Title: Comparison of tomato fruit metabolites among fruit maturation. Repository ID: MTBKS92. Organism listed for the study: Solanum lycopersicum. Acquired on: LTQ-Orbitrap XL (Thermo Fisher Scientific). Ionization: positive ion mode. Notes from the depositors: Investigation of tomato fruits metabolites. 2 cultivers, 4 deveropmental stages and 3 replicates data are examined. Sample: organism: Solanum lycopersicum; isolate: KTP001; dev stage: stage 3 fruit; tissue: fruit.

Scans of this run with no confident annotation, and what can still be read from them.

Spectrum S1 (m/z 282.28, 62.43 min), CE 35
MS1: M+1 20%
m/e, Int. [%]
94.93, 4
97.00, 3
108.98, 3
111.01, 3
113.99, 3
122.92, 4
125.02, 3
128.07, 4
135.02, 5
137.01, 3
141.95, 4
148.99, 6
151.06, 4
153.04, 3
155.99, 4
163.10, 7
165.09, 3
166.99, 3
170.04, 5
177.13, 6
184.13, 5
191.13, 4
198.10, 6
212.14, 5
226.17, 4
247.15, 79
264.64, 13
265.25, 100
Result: Best ion formula, uncertain: C18H36NO+. The call may need more than this one scan.

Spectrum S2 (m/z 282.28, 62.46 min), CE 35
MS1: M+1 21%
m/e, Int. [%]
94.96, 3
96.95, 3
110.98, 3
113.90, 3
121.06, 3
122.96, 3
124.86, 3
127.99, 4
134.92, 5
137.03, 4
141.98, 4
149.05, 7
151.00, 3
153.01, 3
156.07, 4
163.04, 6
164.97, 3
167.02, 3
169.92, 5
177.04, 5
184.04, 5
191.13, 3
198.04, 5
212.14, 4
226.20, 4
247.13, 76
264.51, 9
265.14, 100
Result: Best ion formula, uncertain: C18H36NO+. The call may need more than this one scan.

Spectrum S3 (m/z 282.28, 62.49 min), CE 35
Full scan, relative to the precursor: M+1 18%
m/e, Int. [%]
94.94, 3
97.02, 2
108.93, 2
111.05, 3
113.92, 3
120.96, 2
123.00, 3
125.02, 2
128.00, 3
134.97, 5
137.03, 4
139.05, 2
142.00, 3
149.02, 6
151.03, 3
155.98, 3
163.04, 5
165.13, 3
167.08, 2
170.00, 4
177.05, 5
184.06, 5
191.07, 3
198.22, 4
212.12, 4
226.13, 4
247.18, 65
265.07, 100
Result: Best ion formula, uncertain: C18H36NO+. The call may need more than this one scan.

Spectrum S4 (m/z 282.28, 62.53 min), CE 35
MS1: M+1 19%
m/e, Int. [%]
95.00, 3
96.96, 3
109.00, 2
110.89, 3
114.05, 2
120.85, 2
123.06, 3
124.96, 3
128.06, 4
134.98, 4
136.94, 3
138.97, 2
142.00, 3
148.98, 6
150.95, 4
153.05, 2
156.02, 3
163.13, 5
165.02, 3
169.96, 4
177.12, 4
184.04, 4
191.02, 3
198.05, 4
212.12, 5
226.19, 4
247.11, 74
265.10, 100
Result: Best ion formula, uncertain: C18H36NO+. The call may need more than this one scan.

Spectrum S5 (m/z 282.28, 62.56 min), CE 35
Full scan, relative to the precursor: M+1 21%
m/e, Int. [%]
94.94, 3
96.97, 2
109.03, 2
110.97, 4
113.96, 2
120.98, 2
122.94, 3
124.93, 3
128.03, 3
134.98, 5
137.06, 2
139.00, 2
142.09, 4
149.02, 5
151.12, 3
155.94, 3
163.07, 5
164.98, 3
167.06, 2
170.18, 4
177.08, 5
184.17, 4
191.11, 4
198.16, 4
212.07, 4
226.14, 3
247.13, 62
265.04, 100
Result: Best ion formula, uncertain: C18H36NO+. The call may need more than this one scan.

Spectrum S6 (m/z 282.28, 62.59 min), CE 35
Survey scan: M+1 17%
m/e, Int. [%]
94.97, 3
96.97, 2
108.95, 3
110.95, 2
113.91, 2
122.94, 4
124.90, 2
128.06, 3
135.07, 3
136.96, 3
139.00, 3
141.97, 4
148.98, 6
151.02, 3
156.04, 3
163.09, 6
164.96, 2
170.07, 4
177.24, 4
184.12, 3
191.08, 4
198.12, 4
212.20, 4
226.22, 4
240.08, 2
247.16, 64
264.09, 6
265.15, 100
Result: Best ion formula, uncertain: C18H36NO+. The call may need more than this one scan.

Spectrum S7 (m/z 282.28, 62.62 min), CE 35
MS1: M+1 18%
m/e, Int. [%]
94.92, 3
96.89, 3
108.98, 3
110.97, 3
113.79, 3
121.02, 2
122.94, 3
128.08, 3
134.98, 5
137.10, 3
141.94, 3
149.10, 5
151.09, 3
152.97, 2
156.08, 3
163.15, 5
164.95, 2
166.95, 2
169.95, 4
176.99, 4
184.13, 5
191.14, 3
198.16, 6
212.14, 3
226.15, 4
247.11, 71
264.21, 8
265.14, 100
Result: Best ion formula, uncertain: C18H36NO+. The call may need more than this one scan.

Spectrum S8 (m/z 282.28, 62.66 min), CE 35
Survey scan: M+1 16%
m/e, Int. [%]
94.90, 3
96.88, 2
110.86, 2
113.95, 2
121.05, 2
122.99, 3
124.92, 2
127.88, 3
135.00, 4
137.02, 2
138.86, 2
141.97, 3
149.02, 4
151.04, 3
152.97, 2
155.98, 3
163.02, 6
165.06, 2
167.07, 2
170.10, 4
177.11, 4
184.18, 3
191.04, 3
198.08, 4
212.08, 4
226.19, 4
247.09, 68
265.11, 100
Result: Best ion formula, uncertain: C18H36NO+. The call may need more than this one scan.

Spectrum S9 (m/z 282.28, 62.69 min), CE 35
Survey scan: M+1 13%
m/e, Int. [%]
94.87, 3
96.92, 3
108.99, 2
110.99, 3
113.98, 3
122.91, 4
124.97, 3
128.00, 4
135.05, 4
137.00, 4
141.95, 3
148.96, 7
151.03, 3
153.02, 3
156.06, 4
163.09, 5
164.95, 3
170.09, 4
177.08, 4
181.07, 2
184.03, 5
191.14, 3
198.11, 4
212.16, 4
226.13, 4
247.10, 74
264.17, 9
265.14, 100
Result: Best ion formula, uncertain: C18H36NO+. The call may need more than this one scan.

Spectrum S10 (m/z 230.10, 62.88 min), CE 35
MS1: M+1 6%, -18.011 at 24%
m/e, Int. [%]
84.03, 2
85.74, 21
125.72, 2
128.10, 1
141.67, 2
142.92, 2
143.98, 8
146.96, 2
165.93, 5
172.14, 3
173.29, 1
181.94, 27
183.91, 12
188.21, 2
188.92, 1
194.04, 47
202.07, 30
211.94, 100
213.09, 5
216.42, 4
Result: Best ion formula, uncertain: C10H16NO5+. The call may need more than this one scan.

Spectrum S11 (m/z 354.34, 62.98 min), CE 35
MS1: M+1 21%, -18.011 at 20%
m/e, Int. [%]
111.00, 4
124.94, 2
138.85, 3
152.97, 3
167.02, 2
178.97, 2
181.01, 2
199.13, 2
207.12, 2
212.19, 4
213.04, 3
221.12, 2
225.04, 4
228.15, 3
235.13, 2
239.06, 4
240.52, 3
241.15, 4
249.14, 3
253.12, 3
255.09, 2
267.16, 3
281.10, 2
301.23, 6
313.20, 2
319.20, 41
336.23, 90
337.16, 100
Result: Best ion formula, uncertain: C22H44NO2+. The call may need more than this one scan.

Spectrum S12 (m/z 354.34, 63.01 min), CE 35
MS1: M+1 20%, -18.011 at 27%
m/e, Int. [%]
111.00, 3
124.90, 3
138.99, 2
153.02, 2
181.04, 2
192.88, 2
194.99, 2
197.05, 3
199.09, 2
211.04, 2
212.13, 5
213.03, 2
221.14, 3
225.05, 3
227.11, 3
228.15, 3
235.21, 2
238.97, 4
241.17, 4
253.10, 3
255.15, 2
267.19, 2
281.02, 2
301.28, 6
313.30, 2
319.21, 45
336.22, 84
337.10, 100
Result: Best ion formula, uncertain: C22H44NO2+. The call may need more than this one scan.

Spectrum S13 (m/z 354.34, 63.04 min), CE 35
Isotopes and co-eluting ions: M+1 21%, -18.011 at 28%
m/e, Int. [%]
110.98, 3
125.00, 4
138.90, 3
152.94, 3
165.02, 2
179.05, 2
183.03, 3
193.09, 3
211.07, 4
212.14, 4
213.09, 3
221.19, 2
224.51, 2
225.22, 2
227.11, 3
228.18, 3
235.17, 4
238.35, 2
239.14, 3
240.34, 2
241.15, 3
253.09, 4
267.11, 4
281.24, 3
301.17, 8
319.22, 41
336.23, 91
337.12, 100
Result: Best ion formula, uncertain: C22H44NO2+. The call may need more than this one scan.

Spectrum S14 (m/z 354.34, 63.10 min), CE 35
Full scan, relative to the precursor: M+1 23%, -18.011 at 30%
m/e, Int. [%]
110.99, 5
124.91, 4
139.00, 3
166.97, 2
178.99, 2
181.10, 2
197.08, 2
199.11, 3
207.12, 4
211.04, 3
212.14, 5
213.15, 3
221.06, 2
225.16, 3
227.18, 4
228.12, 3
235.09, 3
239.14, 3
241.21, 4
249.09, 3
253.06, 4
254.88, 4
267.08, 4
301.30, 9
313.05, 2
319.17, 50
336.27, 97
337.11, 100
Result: Best ion formula, uncertain: C22H44NO2+. The call may need more than this one scan.

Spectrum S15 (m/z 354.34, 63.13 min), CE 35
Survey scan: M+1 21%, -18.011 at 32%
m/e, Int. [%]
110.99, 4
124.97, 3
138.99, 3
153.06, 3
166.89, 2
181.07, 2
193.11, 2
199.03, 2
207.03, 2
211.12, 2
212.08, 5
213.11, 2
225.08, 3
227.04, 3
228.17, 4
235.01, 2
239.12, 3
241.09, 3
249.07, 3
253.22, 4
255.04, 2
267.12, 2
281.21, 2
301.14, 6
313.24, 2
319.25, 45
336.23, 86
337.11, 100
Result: Best ion formula, uncertain: C22H44NO2+. The call may need more than this one scan.

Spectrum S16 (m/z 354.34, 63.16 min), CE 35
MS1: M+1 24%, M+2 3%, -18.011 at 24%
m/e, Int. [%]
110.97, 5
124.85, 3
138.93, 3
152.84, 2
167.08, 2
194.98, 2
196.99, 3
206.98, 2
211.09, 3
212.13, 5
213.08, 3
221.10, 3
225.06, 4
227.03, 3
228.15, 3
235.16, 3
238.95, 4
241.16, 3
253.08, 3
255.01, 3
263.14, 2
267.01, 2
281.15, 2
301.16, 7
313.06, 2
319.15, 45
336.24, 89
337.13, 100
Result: Best ion formula, uncertain: C22H44NO2+. The call may need more than this one scan.

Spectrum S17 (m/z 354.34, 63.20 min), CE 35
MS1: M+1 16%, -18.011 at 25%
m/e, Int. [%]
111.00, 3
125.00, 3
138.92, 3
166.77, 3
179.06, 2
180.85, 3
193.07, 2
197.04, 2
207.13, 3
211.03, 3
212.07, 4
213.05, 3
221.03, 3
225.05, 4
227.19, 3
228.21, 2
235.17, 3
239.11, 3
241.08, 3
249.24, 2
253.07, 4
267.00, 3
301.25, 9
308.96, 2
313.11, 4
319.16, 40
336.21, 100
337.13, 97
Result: Best ion formula, uncertain: C22H44NO2+. The call may need more than this one scan.

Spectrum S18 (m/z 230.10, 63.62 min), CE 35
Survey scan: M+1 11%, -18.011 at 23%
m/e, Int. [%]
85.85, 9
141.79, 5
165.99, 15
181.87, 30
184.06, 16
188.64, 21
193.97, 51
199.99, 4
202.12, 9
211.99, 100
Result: Best ion formula, uncertain: C10H16NO5+. The call may need more than this one scan.

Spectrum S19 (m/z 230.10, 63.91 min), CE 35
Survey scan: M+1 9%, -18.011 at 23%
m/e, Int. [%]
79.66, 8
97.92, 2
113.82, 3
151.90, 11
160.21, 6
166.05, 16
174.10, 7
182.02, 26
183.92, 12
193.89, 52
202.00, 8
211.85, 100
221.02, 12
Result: Best ion formula, uncertain: C10H16NO5+. The call may need more than this one scan.
